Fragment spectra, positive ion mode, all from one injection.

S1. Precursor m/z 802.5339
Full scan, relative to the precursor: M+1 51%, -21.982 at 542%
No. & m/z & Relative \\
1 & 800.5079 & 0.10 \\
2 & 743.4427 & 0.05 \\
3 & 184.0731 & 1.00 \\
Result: Tentative composition C44H78NNaO8P+. Class: Glycerophospholipids. Another ion of the same compound would help confirm this. (p = 0.88). Observed at 2.0 min.

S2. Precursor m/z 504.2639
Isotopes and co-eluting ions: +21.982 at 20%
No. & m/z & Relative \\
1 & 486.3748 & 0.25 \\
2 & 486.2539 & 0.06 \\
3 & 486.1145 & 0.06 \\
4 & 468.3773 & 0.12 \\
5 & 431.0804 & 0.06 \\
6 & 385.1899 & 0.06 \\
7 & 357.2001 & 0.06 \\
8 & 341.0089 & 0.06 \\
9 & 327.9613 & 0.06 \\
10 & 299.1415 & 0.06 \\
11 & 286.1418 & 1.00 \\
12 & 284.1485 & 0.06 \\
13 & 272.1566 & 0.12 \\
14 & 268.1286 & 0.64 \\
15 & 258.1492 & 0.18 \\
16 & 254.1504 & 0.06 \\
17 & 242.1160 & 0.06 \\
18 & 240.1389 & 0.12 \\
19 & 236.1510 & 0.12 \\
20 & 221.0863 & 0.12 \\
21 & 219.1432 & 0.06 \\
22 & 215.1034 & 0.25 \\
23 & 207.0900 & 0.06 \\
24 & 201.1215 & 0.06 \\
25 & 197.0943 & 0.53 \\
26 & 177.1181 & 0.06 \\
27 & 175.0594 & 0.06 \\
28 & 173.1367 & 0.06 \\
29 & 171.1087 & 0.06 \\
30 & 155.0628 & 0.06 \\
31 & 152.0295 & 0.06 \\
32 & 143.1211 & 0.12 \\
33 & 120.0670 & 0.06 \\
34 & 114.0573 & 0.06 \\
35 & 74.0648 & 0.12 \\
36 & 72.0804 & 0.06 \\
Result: Fragments with one fitting formula: 114.0573 C5H8NO2+, 72.0804 C4H10N+. Observed at 2.0 min.

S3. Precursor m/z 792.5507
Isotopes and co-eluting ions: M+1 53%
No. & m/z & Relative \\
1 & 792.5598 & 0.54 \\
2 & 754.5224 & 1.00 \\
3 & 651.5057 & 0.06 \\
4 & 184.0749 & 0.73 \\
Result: Tentative composition C45H79NO8P+. Observed at 2.0 min.

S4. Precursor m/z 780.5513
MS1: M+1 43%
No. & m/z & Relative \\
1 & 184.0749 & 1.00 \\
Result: Ion C44H79NO8P+, likely [M+H]+ of C44H78NO8P; structure open. Class: Glycerophospholipids. (p = 0.81). Observed at 2.0 min.

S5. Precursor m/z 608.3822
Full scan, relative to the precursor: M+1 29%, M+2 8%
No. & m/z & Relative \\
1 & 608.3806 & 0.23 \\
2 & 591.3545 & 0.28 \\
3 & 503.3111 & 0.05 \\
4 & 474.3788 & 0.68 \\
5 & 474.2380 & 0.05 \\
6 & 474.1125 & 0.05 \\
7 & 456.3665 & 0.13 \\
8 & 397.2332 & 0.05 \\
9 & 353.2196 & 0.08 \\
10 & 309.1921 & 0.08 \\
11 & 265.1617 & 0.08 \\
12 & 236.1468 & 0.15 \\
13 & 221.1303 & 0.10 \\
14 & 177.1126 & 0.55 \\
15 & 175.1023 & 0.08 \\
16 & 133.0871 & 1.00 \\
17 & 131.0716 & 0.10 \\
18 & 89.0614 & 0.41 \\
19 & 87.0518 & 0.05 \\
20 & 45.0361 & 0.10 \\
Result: [M+NH4]+ of C26H54O14, probably HO-PEG13-OH, OCCOCCOCCOCCOCCOCCOCCOCCOCCOCCOCCOCCOCCO. Class: Organooxygen compounds. (p = 0.83). Observed at 2.0 min.
Chance of each structure for C26H54O14 [M+NH4]+: HO-PEG13-OH, OCCOCCOCCOCCOCCOCCOCCOCCOCCOCCOCCOCCOCCO (0.83) | other (0.17)

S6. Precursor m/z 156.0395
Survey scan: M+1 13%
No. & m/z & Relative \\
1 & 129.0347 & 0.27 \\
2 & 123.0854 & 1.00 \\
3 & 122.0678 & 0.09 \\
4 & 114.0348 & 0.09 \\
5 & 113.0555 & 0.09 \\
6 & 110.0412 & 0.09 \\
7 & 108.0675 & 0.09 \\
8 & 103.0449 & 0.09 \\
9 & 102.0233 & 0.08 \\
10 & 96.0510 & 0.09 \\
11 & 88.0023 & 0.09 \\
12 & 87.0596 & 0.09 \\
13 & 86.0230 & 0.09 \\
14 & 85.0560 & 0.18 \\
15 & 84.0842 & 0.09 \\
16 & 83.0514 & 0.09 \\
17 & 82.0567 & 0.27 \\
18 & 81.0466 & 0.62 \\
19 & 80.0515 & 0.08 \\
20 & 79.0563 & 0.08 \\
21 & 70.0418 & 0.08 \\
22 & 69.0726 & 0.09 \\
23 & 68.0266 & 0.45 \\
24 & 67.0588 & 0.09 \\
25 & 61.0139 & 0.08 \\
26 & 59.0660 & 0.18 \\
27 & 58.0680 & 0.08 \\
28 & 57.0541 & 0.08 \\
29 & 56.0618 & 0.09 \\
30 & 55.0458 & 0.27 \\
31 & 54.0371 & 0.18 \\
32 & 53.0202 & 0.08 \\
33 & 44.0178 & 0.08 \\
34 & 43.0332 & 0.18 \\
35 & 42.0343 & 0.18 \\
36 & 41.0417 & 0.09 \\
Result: Fragments with one fitting formula: 86.0230 C3H4NO2+, 42.0343 C2H4N+. Observed at 2.0 min.

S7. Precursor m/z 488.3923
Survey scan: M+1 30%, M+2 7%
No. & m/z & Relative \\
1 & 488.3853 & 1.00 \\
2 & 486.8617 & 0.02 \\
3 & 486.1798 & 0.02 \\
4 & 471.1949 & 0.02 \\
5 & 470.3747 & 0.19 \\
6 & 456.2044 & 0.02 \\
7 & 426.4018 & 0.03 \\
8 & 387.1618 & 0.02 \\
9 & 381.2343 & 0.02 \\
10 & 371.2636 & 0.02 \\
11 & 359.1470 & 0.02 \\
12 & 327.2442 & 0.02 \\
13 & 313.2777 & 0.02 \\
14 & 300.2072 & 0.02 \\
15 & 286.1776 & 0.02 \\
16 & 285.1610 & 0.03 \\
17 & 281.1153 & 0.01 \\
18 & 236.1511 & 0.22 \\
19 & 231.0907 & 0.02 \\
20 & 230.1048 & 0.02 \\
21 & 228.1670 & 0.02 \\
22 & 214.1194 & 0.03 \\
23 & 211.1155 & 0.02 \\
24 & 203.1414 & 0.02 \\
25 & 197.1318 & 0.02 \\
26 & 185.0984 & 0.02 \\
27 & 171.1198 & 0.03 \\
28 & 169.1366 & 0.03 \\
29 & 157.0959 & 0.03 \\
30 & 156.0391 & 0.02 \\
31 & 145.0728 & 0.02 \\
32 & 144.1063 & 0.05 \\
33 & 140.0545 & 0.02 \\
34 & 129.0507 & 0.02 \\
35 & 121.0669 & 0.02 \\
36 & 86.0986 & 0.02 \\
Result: Fragments with one fitting formula: 169.1366 C9H17N2O+, 86.0986 C5H12N+. Observed at 2.0 min.

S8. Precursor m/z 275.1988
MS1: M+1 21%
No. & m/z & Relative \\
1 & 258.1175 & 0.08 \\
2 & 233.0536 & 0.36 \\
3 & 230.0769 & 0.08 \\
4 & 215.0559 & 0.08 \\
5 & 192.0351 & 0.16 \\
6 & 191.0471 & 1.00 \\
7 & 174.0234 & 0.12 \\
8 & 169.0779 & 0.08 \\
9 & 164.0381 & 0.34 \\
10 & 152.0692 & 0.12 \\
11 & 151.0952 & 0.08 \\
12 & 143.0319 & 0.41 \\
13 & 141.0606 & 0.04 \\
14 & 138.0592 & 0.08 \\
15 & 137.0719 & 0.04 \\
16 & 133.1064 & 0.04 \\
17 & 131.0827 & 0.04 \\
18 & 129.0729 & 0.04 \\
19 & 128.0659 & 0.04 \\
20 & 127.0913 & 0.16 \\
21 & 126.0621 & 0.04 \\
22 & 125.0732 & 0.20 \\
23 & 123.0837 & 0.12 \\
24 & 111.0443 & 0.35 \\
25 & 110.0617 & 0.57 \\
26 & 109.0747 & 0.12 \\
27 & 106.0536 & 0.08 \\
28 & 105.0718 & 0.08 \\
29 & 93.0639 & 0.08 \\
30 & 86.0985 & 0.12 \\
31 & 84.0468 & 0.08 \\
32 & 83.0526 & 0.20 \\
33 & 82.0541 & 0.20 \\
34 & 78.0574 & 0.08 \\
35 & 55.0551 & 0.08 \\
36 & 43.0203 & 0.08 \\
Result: Ion formula C18H27O2+; adduct and structure open. Another ion of the same compound would help confirm this. Some main peaks are unassigned, so the spectrum may be mixed. Observed at 2.1 min.

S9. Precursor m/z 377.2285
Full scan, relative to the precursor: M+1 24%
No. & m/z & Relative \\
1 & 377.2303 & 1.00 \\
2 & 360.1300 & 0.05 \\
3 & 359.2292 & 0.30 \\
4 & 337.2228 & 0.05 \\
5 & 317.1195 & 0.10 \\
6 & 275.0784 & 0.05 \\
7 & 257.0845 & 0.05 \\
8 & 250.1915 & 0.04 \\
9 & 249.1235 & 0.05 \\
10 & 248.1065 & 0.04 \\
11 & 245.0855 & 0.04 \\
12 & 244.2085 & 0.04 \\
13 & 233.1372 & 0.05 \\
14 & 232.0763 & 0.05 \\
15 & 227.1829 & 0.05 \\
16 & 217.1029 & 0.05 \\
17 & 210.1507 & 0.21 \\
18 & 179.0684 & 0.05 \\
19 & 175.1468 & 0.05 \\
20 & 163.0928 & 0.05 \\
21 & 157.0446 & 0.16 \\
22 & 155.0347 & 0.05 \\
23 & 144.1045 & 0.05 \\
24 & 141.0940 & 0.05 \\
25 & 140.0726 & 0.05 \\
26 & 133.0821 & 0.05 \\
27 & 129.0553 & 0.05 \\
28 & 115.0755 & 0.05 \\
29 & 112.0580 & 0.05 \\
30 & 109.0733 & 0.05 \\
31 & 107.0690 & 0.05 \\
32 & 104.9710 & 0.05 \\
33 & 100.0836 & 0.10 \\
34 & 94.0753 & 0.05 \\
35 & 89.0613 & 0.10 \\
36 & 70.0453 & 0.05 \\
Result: Fragments with one fitting formula: 144.1045 C7H14NO2+, 89.0613 C4H9O2+. Commonly read as 89.0613 (polyethylene glycol unit), though other structures fit. Observed at 2.1 min.

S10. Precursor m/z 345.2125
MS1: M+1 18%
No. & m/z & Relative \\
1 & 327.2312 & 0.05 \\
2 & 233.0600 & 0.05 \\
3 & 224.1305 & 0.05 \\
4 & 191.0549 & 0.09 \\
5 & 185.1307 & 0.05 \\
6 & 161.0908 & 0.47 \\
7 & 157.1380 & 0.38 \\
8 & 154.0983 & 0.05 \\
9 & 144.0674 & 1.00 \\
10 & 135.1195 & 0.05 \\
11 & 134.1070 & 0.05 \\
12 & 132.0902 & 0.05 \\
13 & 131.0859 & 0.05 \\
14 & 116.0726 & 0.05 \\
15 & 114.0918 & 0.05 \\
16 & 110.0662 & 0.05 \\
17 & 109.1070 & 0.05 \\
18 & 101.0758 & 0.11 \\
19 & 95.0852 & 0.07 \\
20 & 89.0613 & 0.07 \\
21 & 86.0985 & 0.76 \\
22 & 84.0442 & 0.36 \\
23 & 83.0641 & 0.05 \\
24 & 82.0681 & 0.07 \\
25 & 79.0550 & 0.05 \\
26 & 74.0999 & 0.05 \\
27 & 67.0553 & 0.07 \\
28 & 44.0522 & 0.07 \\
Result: Ion C15H29N4O5+, likely [M+H]+ of C15H28N4O5; structure open. Class: Polypeptides. (p = 0.79). Observed at 2.1 min.

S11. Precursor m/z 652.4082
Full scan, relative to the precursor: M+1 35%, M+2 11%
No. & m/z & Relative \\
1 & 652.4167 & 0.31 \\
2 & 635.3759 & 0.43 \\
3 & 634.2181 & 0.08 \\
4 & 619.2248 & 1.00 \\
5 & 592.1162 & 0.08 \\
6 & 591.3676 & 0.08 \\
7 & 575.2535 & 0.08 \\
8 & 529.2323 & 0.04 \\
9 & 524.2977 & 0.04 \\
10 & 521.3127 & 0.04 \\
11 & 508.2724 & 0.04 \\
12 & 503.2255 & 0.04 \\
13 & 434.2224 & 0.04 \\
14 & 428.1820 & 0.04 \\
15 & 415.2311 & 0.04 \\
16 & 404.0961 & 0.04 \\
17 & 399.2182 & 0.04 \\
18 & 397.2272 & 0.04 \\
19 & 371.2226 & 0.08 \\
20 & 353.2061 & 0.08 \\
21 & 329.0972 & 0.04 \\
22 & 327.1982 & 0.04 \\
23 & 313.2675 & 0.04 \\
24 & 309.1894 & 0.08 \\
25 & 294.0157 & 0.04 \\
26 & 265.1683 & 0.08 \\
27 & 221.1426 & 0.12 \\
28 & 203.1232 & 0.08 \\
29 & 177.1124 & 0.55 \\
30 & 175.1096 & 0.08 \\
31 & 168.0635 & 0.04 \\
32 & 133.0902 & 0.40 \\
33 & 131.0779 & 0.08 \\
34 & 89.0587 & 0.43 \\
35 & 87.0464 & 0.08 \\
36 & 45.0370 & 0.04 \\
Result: Tentative composition C28H62NO15+. Observed at 2.1 min.

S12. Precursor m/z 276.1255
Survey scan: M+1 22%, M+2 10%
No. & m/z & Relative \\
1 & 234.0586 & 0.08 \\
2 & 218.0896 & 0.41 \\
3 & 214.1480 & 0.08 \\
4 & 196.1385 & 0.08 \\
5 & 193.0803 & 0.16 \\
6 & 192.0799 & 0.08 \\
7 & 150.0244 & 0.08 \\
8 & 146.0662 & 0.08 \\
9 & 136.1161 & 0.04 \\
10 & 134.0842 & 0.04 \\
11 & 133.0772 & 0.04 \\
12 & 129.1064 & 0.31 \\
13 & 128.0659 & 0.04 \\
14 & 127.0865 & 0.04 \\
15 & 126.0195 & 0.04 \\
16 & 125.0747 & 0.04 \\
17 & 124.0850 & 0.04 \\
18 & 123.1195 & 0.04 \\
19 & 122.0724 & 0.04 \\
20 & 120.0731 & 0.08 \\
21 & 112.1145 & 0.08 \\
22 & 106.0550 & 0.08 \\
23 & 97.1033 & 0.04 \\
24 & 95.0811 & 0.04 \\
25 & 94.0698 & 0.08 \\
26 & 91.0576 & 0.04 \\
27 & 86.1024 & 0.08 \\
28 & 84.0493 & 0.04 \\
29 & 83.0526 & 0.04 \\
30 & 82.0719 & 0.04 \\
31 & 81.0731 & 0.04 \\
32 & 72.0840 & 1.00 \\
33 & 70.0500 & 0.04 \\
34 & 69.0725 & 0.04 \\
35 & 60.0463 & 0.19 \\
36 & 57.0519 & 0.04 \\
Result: Fragments with one fitting formula: 112.1145 C7H14N+, 60.0463 C2H6NO+. Observed at 2.1 min.

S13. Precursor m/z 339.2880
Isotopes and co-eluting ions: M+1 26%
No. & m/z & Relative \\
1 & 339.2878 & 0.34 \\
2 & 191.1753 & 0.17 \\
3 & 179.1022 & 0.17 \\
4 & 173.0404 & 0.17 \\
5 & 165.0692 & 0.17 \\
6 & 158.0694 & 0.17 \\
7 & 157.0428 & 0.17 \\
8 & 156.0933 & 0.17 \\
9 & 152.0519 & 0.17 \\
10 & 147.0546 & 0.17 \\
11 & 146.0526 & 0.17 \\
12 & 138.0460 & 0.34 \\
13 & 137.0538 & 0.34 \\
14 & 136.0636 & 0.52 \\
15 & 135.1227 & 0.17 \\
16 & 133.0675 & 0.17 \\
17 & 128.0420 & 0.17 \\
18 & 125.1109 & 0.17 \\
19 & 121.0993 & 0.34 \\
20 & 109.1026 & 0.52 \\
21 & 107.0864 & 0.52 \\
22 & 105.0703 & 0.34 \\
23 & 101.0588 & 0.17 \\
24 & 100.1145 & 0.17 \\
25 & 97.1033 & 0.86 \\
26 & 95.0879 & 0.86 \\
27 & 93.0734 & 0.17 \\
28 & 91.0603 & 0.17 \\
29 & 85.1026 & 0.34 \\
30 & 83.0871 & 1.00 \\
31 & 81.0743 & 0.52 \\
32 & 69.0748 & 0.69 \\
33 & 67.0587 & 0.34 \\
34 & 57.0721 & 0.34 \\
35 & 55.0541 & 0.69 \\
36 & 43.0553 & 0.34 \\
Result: Assigned ions: 107.0864 C8H11+, 97.1033 C7H13+, 83.0871 C6H11+, 55.0541 C4H7+. Ion formula C21H39O3+; adduct and structure open. May be an in-source fragment. Some main peaks are unassigned, so the spectrum may be mixed. Observed at 2.1 min.

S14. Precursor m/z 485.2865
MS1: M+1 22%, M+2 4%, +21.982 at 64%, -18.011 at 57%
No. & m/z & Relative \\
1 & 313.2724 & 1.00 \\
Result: Ion formula C22H46O9P+; adduct and structure open. Another ion of the same compound would help confirm this. Observed at 2.1 min.

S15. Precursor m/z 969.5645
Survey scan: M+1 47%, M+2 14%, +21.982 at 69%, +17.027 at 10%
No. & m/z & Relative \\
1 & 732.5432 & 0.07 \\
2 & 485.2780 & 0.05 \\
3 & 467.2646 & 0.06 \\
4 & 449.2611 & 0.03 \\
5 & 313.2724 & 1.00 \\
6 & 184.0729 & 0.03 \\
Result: Ion formula C44H91O18P2+; adduct and structure open. Another ion of the same compound would help confirm this. Observed at 2.1 min.

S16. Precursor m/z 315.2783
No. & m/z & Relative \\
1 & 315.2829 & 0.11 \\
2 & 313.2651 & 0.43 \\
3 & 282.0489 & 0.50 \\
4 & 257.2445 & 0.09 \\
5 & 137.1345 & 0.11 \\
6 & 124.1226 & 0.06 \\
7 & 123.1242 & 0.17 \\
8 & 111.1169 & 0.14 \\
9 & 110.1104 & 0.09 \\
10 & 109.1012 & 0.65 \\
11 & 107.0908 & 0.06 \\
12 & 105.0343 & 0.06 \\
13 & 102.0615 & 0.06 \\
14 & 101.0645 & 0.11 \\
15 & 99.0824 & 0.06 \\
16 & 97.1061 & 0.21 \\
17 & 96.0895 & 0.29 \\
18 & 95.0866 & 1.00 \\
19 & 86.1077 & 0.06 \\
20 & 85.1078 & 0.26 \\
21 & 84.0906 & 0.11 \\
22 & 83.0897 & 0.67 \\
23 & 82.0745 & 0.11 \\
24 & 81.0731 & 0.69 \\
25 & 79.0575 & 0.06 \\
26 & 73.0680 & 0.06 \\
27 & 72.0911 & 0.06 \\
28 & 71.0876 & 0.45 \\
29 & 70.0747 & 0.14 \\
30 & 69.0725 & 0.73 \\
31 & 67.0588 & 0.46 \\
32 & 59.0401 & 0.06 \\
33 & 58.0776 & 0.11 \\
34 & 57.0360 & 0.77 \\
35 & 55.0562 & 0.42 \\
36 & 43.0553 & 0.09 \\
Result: Fragments with one fitting formula: 95.0866 C7H11+, 71.0876 C5H11+, 55.0562 C4H7+. Observed at 2.1 min.

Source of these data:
Sample origin: Haliotis discus hannai
Mass spectrometer: ABI Sciex 5600 TripleTOF
Study design: Juvenile Pacific abalone were acclimated at 10 °C or 30 °C for 62 days, then exposed to acute 31 °C heat stress. Hepatopancreas metabolomes were compared before and after heat exposure to study metabolic adaptation to heat.
Run details: method: positive ion mode, HILIC; material: hepatopancreas; acclimation: 30 °C for 62 days; treatment: 31 °C acute heat for 3 hours; heat exposure: group H exposure to 31°C for 3hours
Title: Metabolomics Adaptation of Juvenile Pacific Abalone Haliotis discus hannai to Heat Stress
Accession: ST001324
